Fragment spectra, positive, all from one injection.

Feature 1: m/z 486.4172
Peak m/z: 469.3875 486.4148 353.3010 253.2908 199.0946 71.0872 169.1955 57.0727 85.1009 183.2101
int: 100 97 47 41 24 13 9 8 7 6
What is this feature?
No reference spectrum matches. Formula: undetermined. Low-mass fragments fit 169.1955 C12H25+, 85.1009 C6H13+. RT 5.8 min.

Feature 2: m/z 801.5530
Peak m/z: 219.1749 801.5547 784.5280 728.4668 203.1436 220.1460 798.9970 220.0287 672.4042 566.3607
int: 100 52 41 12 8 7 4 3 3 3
annotation: [C15H23O+] [precursor] [C48H70N3O6+ (loss of NH3)] [C44H62N3O6+ (loss of C4H11N)] [C14H19O+] - - - - -
What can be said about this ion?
Tentatively Irganox 3114, CC(C)(C)c1cc(Cn2c(=O)n(Cc3cc(C(C)(C)C)c(O)c(C(C)(C)C)c3)c(=O)n(Cc3cc(C(C)(C)C)c(O)c(C(C)(C)C)c3)c2=O)cc(C(C)(C)C)c1O (C48H69N3O6, [M+NH4]+). RT 5.6 min.
Candidates for C48H69N3O6 [M+NH4]+, with the chance of each: Irganox 3114, CC(C)(C)c1cc(Cn2c(=O)n(Cc3cc(C(C)(C)C)c(O)c(C(C)(C)C)c3)c(=O)n(Cc3cc(C(C)(C)C)c(O)c(C(C)(C)C)c3)c2=O)cc(C(C)(C)C)c1O (0.66) | something else (0.34)

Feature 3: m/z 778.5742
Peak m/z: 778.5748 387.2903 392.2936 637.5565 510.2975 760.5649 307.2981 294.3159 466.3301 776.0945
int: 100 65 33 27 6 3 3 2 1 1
annotation: [precursor] [C25H39O3+] - [C43H73O3+] [C27H45NO6P+] [C45H79NO6P+ (loss of H2O)] [C21H39O+] - - -
Identity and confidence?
A weak lead: PE O-40:6, C45H80NO7P, [M+H]+. RT 7.4 min.

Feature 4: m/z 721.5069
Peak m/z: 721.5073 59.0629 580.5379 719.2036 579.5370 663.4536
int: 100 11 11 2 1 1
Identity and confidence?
Tentative composition C44H70N2O4P+. Another ion of the same compound would help confirm this. RT 7.5 min.

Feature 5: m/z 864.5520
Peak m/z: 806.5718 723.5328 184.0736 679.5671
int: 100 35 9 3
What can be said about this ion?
Tentative composition C51H79NO8P+. This scan alone may not settle the call. RT 6.2 min.

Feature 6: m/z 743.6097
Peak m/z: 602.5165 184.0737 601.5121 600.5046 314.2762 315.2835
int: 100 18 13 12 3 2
annotation: - [C5H15NO4P+] - - - -
Best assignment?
Likely the lipid SM 37:2;O2 (C42H83N2O6P, [M+H]+). This scan alone may not settle the call. RT 6.4 min.

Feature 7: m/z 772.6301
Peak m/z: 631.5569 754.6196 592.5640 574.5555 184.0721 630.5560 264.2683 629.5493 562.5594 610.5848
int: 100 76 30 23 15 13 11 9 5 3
annotation: - [C44H84NO8+ (loss of H2O)] [C38H74NO3+] [C38H72NO2+] [C9H12O4+•] [C41H74O4+•] [C18H34N+] [C41H73O4+] - -
What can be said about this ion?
Composition C44H86NO9+; not identified further. Likely class: Fatty Acyls. RT 7.2 min.

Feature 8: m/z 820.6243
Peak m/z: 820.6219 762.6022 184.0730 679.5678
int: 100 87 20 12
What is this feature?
Tentative composition C48H87NO7P+. This scan alone may not settle the call. RT 7.3 min.

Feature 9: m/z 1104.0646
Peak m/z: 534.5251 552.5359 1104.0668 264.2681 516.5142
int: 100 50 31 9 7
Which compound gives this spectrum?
Tentative composition C70H139N2O6+. Some main peaks are unassigned, so the spectrum may be mixed. RT 7.1 min.

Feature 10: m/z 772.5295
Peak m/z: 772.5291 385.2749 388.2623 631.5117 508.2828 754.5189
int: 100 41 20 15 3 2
annotation: [precursor] [C25H37O3+] - [C43H67O3+] [C27H43NO6P+] [C45H73NO6P+ (loss of H2O)]
What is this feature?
Likely the lipid PE O-40:9 (C45H74NO7P, [M+H]+). RT 6.2 min.

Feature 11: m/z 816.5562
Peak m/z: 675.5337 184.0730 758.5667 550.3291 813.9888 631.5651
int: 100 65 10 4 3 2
annotation: [C45H71O4+] [C5H15NO4P+] - - - -
Identity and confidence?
Tentative composition C47H79NO8P+. RT 6.5 min.

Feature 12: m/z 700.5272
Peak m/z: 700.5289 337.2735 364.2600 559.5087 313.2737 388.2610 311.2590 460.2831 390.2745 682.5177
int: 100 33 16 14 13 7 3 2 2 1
annotation: [precursor] [C21H37O3+] [C18H39NO4P+] [C37H67O3+] [C19H37O3+] [C20H39NO4P+] [C19H35O3+] [C23H43NO6P+] [C20H41NO4P+] -
Identity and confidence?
A weak lead: PE O-34:3, C39H74NO7P, [M+H]+. RT 6.8 min.

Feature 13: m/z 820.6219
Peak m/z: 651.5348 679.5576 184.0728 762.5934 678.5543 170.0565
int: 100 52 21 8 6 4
annotation: - - [C5H15NO4P+] - - -
What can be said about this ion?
Tentative composition C48H87NO7P+. RT 6.9 min.

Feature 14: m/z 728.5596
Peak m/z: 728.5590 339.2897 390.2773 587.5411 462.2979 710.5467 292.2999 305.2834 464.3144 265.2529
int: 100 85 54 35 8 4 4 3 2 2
annotation: [precursor] [C21H39O3+] - [C39H71O3+] [C23H45NO6P+] [C41H77NO6P+ (loss of H2O)] [C20H38N+] - - -
Which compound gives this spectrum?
A weak lead: PE O-36:3, C41H78NO7P, [M+H]+. RT 7.2 min.

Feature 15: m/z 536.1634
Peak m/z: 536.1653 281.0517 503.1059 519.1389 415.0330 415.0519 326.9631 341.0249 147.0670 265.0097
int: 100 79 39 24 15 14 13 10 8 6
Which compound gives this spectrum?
Likely siloxane background ion. RT 6.9 min.

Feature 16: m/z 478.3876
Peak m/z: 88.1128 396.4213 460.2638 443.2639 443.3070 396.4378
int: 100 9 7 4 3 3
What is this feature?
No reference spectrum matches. Formula candidates: C29H52NO4+ 0.19. Low-mass fragments fit 88.1128 C5H14N+. RT 7.5 min.

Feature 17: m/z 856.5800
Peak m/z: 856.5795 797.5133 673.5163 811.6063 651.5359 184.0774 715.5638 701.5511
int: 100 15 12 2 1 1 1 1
annotation: [precursor] [C45H75NaO8P+ (loss of C3H9N)] - - - - - -
What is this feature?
Ion C48H84NNaO8P+, likely [M+Na]+ of C48H84NO8P; structure open. RT 6.9 min.

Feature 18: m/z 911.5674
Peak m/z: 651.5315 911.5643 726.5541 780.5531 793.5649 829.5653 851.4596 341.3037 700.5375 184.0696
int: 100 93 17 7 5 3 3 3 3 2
annotation: - [precursor] [C42H79O7P+•] - - - - - - -
Which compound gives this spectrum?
Tentative composition C49H84O13P+. RT 5.8 min.

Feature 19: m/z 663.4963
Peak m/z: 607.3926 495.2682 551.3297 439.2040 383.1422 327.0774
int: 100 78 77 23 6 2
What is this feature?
Composition C41H68NaO5+; not identified further. Another ion of the same compound would help confirm this. RT 7.5 min.

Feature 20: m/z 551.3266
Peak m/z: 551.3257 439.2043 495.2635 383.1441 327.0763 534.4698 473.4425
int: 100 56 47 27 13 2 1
annotation: [precursor] [C26H32O4P+] [C30H40O4P+ (loss of C4H8)] - [C18H16O4P+] - -
What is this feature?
Tentatively bis(2,4-ditert-butylphenyl) phenyl phosphate, CC(C)(C)c1ccc(OP(=O)(Oc2ccccc2)Oc2ccc(C(C)(C)C)cc2C(C)(C)C)c(C(C)(C)C)c1 (C34H47O4P, [M+H]+). RT 5.6 min.
Candidates for C34H47O4P [M+H]+, with the chance of each: bis(2,4-ditert-butylphenyl) phenyl phosphate, CC(C)(C)c1ccc(OP(=O)(Oc2ccccc2)Oc2ccc(C(C)(C)C)cc2C(C)(C)C)c(C(C)(C)C)c1 (0.55) | something else (0.45)

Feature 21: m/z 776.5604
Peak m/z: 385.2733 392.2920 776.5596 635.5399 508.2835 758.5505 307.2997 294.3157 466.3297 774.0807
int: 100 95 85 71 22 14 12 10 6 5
annotation: - [C20H43NO4P+] [precursor] [C43H71O3+] [C27H43NO6P+] [C45H77NO6P+ (loss of H2O)] [C21H39O+] [C20H40N+] - -
What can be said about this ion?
A weak lead: PE O-40:7, C45H78NO7P, [M+H]+. RT 7.2 min.

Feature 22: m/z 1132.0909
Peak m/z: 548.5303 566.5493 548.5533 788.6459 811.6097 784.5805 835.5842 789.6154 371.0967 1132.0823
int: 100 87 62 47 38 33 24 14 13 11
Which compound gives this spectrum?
Tentative composition C72H143N2O6+. This scan alone may not settle the call. Some main peaks are unassigned, so the spectrum may be mixed. RT 7.5 min.

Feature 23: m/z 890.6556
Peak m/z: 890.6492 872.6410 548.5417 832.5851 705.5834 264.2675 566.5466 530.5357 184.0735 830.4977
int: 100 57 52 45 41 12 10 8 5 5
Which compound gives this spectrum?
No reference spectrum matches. Formula: undetermined. Mass differences fit H2O to 872.6410, C12H20O10 to 566.5466. RT 6.5 min.

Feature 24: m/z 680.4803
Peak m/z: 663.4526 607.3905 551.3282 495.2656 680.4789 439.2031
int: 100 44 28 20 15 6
annotation: [C42H64O4P+ (loss of NH3)] [C38H56O4P+ (loss of C4H11N)] [C34H48O4P+] [C30H40O4P+] [precursor] [C26H32O4P+]
Best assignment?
Likely Tris(2,4-di-tert-butylphenyl)phosphate, CC(C)(C)c1ccc(OP(=O)(Oc2ccc(C(C)(C)C)cc2C(C)(C)C)Oc2ccc(C(C)(C)C)cc2C(C)(C)C)c(C(C)(C)C)c1 (C42H63O4P, [M+NH4]+). RT 7.5 min.
Candidates for C42H63O4P [M+NH4]+, with the chance of each: Tris(2,4-di-tert-butylphenyl)phosphate, CC(C)(C)c1ccc(OP(=O)(Oc2ccc(C(C)(C)C)cc2C(C)(C)C)Oc2ccc(C(C)(C)C)cc2C(C)(C)C)c(C(C)(C)C)c1 (0.73) | tris(3,5-ditert-butylphenyl) phosphate, CC(C)(C)c1cc(OP(=O)(Oc2cc(C(C)(C)C)cc(C(C)(C)C)c2)Oc2cc(C(C)(C)C)cc(C(C)(C)C)c2)cc(C(C)(C)C)c1 (0.04) | something else (0.23)

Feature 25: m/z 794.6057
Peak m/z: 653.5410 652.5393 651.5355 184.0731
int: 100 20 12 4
annotation: - - - [C5H15NO4P+]
Which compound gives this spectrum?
Tentative composition C46H85NO7P+. This scan alone may not settle the call. RT 6.8 min.

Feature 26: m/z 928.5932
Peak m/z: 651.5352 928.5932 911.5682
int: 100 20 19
annotation: - [precursor] [C49H84O13P+ (loss of NH3)]
What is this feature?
A weak lead: PI 40:6, C49H83O13P, [M+NH4]+. RT 5.7 min.

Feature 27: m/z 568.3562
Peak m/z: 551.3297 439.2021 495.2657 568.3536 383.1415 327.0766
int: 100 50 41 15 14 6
annotation: [C34H48O4P+ (loss of NH3)] [C26H32O4P+] [C30H40O4P+ (loss of C4H11N)] [precursor] [C22H24O4P+] [C18H16O4P+]
What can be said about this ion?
Ion C34H51NO4P+, likely [M+NH4]+ of C34H47O4P; structure open. RT 5.6 min.
Candidates for C34H47O4P [M+NH4]+, with the chance of each: bis(2,4-ditert-butylphenyl) phenyl phosphate, CC(C)(C)c1ccc(OP(=O)(Oc2ccccc2)Oc2ccc(C(C)(C)C)cc2C(C)(C)C)c(C(C)(C)C)c1 (0.22) | CC(C)(C)c1ccc(OP(=O)(Oc2ccc(C(C)(C)C)cc2)Oc2ccc(C(C)(C)C)cc2C(C)(C)C)cc1 (in silico) (0.12) | something else (0.66)

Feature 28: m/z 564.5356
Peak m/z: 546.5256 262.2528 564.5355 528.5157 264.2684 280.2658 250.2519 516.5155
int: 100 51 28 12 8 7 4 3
annotation: [C36H68NO2+ (loss of H2O)] [C18H32N+] [precursor] [C36H66NO+ (loss of 2 H2O)] [C18H34N+] - [C17H32N+] -
Which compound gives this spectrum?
A weak lead: Cer 36:2;O2, C36H69NO3, [M+H]+. RT 7.0 min.

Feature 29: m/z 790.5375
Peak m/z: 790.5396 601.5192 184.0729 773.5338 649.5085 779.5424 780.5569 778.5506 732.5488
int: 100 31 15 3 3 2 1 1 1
annotation: [precursor] [C39H69O4+] [C5H15NO4P+] [C45H76NO7P+•] - - - - -
Identity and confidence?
Tentative composition C45H77NO8P+. RT 5.5 min.

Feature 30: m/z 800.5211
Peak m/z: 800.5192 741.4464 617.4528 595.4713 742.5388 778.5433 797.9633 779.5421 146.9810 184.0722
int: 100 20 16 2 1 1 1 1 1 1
annotation: [precursor] [C41H67NaO8P+ (loss of C3H9N)] - - - - - - - -
What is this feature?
A weak lead: PC 36:6, C44H76NO8P, [M+Na]+. RT 5.5 min.

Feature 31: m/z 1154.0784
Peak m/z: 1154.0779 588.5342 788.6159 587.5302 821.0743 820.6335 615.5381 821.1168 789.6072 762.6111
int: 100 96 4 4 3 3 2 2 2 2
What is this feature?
Tentative composition C72H142N2NaO6+. Another ion of the same compound would help confirm this. RT 7.5 min.

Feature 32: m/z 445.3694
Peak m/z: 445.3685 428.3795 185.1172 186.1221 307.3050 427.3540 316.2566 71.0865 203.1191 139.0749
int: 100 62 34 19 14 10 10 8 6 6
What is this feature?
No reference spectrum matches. Formula: undetermined. RT 5.5 min.

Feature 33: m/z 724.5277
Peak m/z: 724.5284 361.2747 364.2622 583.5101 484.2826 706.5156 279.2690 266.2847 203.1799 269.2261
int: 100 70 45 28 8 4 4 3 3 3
annotation: [precursor] [C23H37O3+] - [C39H67O3+] [C25H43NO6P+] [C41H73NO6P+ (loss of H2O)] [C19H35O+] [C18H36N+] [C15H23+] [C20H29+]
Identity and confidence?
A weak lead: PE O-36:5, C41H74NO7P, [M+H]+. RT 6.7 min.

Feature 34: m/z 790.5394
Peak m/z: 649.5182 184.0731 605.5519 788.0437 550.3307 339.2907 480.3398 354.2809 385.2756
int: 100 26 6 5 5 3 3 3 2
annotation: [C43H69O4+] [C5H15NO4P+] [C39H73O4+] - [C30H49NO6P+] - - - -
Annotation?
Tentative composition C45H77NO8P+. RT 6.4 min.

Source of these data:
Sample origin: Mus musculus
Genotype: wild type
Method: positive mode
Material: tibialis anterior skeletal muscle
Dataset: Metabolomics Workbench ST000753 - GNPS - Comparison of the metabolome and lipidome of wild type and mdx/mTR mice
